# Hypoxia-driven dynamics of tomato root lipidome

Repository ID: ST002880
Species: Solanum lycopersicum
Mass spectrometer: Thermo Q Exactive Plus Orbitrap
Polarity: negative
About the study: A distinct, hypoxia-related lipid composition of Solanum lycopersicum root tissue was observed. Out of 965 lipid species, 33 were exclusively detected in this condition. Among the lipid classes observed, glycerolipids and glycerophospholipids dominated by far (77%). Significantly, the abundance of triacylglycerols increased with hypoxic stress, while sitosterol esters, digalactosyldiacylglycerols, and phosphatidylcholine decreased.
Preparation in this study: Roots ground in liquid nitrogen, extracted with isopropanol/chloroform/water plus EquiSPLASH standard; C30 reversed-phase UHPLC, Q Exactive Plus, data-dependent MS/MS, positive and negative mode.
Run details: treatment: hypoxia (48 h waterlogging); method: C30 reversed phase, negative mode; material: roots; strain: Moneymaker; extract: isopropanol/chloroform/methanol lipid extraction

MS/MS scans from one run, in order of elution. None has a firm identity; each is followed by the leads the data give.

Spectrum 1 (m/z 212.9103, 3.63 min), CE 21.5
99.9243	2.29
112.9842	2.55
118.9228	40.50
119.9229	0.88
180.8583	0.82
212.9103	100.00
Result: Likely inorganic or metal-containing ion. (p = 0.80)

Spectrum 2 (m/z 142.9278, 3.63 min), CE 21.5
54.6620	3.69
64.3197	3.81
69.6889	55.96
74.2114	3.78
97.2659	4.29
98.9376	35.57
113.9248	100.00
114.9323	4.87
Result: Likely inorganic or metal-containing ion. A better scan would help confirm this. (p = 0.78)

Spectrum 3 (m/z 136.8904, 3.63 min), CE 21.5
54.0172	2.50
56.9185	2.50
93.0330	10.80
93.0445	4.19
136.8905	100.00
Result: Likely inorganic or metal-containing ion. A better scan would help confirm this. (p = 0.78)

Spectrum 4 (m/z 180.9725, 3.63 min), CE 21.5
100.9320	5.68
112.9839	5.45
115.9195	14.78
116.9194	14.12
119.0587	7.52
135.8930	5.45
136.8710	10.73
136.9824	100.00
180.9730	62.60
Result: Likely inorganic or metal-containing ion. (p = 0.80)

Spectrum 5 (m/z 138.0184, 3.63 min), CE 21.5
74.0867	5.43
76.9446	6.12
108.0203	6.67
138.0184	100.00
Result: Likely inorganic or metal-containing ion. A better scan would help confirm this. (p = 0.78)

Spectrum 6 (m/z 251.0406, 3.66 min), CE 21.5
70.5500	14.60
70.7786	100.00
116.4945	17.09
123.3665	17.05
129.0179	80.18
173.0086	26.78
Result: Tentative composition C8H11O9-. A better scan would help confirm this.

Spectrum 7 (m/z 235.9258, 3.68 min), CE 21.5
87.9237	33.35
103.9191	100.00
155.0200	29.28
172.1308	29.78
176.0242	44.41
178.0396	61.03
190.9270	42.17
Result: Likely inorganic or metal-containing ion. (p = 0.80)

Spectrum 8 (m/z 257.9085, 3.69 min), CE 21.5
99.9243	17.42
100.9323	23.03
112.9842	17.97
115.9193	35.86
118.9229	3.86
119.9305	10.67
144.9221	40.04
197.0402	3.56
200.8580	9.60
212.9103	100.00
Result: Likely inorganic or metal-containing ion. (p = 0.80)

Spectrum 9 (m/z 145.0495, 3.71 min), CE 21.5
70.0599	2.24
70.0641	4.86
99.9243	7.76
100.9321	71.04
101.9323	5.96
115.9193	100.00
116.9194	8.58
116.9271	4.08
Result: Likely inorganic or metal-containing ion. (p = 0.80) The spectrum may be mixed.

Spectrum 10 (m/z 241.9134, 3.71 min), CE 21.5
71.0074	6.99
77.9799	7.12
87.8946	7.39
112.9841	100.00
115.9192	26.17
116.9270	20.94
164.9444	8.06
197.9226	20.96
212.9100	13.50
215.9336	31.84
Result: Likely inorganic or metal-containing ion. (p = 0.80)

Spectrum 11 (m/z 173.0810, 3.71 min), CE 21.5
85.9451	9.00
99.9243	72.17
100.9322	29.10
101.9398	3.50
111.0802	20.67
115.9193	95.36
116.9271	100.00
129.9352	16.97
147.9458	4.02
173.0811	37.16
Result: Likely inorganic or metal-containing ion. (p = 0.80)

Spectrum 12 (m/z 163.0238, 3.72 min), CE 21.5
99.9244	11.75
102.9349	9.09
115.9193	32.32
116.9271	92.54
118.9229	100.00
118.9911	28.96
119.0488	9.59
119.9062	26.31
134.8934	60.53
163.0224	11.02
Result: Likely inorganic or metal-containing ion. (p = 0.80)

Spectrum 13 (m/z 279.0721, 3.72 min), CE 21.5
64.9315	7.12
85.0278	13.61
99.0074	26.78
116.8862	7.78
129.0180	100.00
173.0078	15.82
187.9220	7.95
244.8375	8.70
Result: Composition C10H15O9-; not identified further.

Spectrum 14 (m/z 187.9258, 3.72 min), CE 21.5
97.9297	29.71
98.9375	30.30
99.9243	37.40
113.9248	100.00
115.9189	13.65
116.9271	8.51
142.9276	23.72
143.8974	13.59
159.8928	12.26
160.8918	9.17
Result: Likely inorganic or metal-containing ion. (p = 0.80)

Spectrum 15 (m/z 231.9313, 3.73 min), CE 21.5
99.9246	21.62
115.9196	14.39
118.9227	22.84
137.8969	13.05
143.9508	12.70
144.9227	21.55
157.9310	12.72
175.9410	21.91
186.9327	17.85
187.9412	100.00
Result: Likely inorganic or metal-containing ion. (p = 0.80)

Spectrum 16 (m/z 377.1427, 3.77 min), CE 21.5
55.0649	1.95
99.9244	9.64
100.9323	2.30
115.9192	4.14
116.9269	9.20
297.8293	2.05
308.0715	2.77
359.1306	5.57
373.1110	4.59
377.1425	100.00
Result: Likely iron adduct ion: FeC16H32NO3Cl-. (p = 0.59)

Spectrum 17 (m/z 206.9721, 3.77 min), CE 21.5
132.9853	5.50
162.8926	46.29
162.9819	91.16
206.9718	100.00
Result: Likely inorganic or metal-containing ion. A better scan would help confirm this. (p = 0.78)

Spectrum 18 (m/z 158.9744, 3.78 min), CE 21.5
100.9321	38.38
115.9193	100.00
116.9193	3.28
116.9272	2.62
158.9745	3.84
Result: Likely inorganic or metal-containing ion. (p = 0.80)

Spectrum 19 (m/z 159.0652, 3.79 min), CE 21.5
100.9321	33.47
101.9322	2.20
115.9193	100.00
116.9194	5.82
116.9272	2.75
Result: Likely inorganic or metal-containing ion. (p = 0.80) The spectrum may be mixed.

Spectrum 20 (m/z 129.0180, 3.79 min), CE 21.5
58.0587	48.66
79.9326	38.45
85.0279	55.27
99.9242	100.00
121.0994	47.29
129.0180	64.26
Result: Likely inorganic or metal-containing ion. A better scan would help confirm this. (p = 0.78) The spectrum may be mixed.

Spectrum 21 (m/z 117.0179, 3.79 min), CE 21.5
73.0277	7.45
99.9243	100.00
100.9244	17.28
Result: Likely inorganic or metal-containing ion. (p = 0.80) The spectrum may be mixed.

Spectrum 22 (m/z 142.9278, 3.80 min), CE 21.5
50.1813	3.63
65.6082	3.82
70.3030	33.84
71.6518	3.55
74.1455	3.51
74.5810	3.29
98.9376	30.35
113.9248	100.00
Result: Likely inorganic or metal-containing ion. A better scan would help confirm this. (p = 0.78)

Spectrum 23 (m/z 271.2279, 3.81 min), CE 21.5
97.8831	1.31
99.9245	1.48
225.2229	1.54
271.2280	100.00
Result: Composition C16H31O3-; not identified further.

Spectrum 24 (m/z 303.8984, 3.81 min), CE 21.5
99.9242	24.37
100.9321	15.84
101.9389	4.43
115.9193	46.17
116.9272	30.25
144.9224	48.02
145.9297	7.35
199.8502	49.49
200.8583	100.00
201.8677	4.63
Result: Likely inorganic or metal-containing ion. (p = 0.80)

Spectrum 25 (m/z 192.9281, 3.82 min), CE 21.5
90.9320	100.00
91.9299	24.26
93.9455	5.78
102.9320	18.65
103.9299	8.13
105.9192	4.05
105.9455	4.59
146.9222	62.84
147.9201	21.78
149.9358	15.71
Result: Likely inorganic or metal-containing ion. (p = 0.80)

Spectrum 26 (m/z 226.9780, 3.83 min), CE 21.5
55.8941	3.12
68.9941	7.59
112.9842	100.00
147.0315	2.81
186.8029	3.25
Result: Likely inorganic or metal-containing ion. (p = 0.65)

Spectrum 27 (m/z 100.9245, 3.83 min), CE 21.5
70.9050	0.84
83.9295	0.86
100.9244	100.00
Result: Likely inorganic or metal-containing ion. A better scan would help confirm this. (p = 0.78) The spectrum may be mixed.

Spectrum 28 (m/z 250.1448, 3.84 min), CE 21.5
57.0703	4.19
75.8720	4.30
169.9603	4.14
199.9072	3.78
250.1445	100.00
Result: Likely inorganic or metal-containing ion. A better scan would help confirm this. (p = 0.78)

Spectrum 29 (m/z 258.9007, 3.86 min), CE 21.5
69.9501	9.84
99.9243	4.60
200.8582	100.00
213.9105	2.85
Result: Likely inorganic or metal-containing ion. A better scan would help confirm this. (p = 0.78)

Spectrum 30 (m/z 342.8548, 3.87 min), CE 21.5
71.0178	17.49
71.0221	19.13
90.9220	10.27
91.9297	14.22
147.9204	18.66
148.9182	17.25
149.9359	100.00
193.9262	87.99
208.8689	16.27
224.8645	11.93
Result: Likely inorganic or metal-containing ion. (p = 0.80)

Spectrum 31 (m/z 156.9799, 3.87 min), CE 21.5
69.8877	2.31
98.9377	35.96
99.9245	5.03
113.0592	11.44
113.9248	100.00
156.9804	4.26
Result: Likely inorganic or metal-containing ion. (p = 0.80)

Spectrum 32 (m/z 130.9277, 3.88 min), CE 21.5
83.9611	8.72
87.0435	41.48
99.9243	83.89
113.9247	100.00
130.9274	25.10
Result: Likely inorganic or metal-containing ion. (p = 0.80)

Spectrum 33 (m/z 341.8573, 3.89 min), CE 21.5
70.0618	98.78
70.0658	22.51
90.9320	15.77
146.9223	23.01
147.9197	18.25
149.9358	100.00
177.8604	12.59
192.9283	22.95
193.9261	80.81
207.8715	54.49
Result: Likely inorganic or metal-containing ion. (p = 0.80)

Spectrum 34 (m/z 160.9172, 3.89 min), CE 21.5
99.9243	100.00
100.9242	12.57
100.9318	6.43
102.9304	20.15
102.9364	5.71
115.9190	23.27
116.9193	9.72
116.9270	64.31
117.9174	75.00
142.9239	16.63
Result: Likely inorganic or metal-containing ion. (p = 0.80) The spectrum may be mixed.
